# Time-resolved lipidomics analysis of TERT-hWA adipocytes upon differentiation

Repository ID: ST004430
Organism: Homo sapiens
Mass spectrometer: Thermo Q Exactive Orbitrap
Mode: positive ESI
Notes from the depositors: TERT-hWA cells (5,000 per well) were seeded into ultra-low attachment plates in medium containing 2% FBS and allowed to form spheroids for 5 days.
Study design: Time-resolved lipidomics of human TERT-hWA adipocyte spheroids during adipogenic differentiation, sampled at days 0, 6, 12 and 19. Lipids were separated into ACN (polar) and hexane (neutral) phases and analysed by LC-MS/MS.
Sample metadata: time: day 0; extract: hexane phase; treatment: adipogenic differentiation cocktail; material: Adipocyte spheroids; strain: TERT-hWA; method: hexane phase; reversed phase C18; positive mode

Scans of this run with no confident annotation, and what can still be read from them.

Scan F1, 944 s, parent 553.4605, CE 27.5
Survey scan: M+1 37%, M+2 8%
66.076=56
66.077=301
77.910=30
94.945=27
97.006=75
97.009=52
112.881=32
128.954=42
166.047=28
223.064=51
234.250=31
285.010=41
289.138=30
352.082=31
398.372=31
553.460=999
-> The ion is C35H62NaO3+. Another ion of the same compound would help confirm this.

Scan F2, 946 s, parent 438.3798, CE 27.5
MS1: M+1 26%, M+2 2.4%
69.071=32
71.086=39
80.949=78
89.060=893
90.977=90
97.007=83
107.071=84 C4H11O3+
107.967=46
133.086=999
149.118=97 C7H17O3+
151.097=86 C6H15O4+
158.965=61
177.113=153
195.123=125 C8H19O5+
216.923=35
227.201=55 C14H27O2+
239.149=539 C10H23O6+ (C13H29N lost)
291.826=30
-> Ion C23H52NO6+, likely [M+NH4]+ of C23H48O6; structure open. Likely class: Organooxygen compounds.
Candidates for C23H48O6 [M+NH4]+, with the chance of each: 2-[2-[2-[2-(2-tridecoxyethoxy)ethoxy]ethoxy]ethoxy]ethanol, CCCCCCCCCCCCCOCCOCCOCCOCCOCCO, p=0.13; CCCCCCCCCCCC(C)OCCOCCOCCOCCOCCO (in silico), p=0.08; CCCCCCCC(CCCCC)OCCOCCOCCOCCOCCO, p=0.03; other, p=0.76

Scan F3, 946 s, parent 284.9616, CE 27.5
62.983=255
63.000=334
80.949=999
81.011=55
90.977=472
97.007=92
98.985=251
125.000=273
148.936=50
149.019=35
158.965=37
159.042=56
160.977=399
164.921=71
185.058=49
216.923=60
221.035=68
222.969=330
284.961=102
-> Tris(2-chloroethyl) phosphate, O=P(OCCCl)(OCCCl)OCCCl; C6H12Cl3O4P, [M+H]+. No standard was run. Some main peaks are unassigned, so the spectrum may be mixed. The spectrum may be mixed.

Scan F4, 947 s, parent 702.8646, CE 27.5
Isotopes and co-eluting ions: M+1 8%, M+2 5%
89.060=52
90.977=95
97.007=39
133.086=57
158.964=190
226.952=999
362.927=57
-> Low-mass fragments fit 133.086 C6H13O3+, 89.060 C4H9O2+. No formula scored well. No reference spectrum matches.

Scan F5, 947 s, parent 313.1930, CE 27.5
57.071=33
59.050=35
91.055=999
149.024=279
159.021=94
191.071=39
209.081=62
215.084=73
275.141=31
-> Low-mass fragments fit 91.055 C7H7+. Tentative formulas, best first: C17H30O3P+ (59% of fragment height). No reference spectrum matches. The spectrum may be mixed.

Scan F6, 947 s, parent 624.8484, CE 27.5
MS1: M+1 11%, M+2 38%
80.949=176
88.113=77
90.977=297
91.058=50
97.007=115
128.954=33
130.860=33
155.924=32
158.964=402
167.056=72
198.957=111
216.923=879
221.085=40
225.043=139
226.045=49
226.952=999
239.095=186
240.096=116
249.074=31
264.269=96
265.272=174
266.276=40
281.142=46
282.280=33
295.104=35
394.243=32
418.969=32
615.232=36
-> Likely inorganic or metal-containing ion.

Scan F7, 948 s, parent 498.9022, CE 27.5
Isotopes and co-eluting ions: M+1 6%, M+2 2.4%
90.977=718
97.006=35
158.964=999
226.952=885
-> Reads as salt cluster ion (C7H3O10F6Na6+).

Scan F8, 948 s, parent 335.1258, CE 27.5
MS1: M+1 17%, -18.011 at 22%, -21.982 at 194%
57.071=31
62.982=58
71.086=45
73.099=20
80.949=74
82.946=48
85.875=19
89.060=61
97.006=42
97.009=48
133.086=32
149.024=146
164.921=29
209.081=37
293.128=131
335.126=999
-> The ion is C19H20NaO4+. Another ion of the same compound would help confirm this.

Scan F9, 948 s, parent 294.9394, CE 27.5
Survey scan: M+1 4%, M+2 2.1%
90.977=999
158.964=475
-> Likely inorganic or metal-containing ion.

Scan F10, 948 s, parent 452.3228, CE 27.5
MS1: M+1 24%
57.071=81 C4H9+ (*CCCC)
69.071=52 C5H9+
73.066=53 C4H9O+ (*OCCCC)
80.948=38
83.086=54 C6H11+
89.060=982 C4H9O2+
97.006=79
97.009=79
101.097=84 C6H13O+ (*CCOCCCC)
106.130=33
107.071=175 C4H11O3+
111.044=68 C6H7O2+
133.086=708 C6H13O3+
139.831=39
145.123=627 C8H17O2+ (*CCOCCOCCCC)
149.118=168 C7H17O3+
151.097=56 C6H15O4+
155.071=609 C8H11O3+
157.086=148 C8H13O3+
163.133=999 C8H19O3+ (*OCCOCCOCCCC)
173.081=134 C8H13O4+
177.113=78 C8H17O4+
217.107=263 C10H17O5+
221.764=37
239.150=451 C10H23O6+
255.160=187
317.196=350
-> [M+NH4]+ of C22H42O8, probably Bis[2-(2-butoxyethoxy)ethyl] hexandioate, CCCCOCCOCCOC(=O)CCCCC(=O)OCCOCCOCCCC.
Candidates for C22H42O8 [M+NH4]+, with the chance of each: Bis[2-(2-butoxyethoxy)ethyl] hexandioate, CCCCOCCOCCOC(=O)CCCCC(=O)OCCOCCOCCCC, p=0.72; other, p=0.28

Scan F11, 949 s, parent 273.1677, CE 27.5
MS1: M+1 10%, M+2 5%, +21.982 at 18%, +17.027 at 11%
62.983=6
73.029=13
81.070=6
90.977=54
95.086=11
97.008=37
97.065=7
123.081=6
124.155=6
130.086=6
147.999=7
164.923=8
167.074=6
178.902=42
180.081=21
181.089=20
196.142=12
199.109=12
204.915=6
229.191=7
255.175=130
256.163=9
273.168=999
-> The ion is C12H26NaO5+. Another ion of the same compound would help confirm this.

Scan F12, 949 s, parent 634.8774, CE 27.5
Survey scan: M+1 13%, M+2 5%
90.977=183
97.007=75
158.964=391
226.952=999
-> Likely inorganic or metal-containing ion.

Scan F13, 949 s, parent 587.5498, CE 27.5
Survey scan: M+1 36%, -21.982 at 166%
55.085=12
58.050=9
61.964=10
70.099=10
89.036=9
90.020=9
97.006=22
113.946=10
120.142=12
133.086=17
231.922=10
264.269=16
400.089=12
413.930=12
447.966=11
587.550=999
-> The ion is C36H72N2NaO2+. Another ion of the same compound would help confirm this.

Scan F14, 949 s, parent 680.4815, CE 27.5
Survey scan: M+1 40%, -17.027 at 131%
66.074=384
66.076=129
88.113=94
90.977=58
97.007=183
154.827=46
158.964=87
226.952=128
366.408=47
439.205=105 C26H32O4P+
495.267=999 C30H40O4P+ (C12H27N lost)
551.330=837 C34H48O4P+ (C8H19N lost)
607.392=315 C38H56O4P+ (C4H11N lost)
611.387=89
663.454=75 C42H64O4P+ (NH3 lost)
-> Tentatively Tris(2,4-di-tert-butylphenyl)phosphate, CC(C)(C)c1ccc(OP(=O)(Oc2ccc(C(C)(C)C)cc2C(C)(C)C)Oc2ccc(C(C)(C)C)cc2C(C)(C)C)c(C(C)(C)C)c1 (C42H63O4P, [M+NH4]+). Likely class: Organic phosphoric acids and derivatives.
Candidates for C42H63O4P [M+NH4]+, with the chance of each: Tris(2,4-di-tert-butylphenyl)phosphate, CC(C)(C)c1ccc(OP(=O)(Oc2ccc(C(C)(C)C)cc2C(C)(C)C)Oc2ccc(C(C)(C)C)cc2C(C)(C)C)c(C(C)(C)C)c1, p=0.61; other, p=0.39

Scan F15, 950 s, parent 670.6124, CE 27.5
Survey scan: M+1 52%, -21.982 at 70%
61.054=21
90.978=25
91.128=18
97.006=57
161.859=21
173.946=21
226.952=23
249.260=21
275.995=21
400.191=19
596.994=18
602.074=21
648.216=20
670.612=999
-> Tentative composition C42H81NNaO3+. Another ion of the same compound would help confirm this.
